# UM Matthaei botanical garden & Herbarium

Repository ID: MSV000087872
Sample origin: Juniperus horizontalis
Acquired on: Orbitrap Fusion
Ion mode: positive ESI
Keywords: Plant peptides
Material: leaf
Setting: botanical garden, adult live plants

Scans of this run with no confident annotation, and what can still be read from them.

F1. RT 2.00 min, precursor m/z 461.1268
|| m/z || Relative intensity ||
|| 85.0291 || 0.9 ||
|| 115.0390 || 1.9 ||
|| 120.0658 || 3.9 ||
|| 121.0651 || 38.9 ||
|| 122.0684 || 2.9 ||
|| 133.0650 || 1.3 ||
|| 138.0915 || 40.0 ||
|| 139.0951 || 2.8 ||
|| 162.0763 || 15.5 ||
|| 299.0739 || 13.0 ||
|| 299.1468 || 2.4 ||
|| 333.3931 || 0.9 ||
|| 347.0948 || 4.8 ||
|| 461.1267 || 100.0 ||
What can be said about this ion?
Precursor loses C6H10O5 to 299.0739. Fragments with one fitting formula: 121.0651 C8H9O+, 120.0658 C4H10NO3+.

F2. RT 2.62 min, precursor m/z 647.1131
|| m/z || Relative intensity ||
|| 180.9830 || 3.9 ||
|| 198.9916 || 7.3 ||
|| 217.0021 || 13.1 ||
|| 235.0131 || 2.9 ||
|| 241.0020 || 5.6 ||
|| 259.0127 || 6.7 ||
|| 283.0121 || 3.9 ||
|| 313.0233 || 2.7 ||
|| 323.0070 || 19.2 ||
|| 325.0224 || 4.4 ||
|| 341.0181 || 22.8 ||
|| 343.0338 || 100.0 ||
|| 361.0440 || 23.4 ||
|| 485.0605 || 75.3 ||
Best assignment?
Precursor loses C6H10O5 to 485.0605, C12H20O10 to 323.0070.

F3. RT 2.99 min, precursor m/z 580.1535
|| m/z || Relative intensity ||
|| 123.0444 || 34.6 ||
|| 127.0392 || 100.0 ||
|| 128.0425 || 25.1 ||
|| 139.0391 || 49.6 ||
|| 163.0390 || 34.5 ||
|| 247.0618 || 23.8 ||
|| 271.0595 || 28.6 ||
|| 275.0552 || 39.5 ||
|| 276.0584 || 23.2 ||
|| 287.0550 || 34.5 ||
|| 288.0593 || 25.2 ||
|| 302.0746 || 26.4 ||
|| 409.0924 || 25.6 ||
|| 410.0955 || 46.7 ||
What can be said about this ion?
Fragments with one fitting formula: 127.0392 C6H7O3+, 123.0444 C7H7O2+.
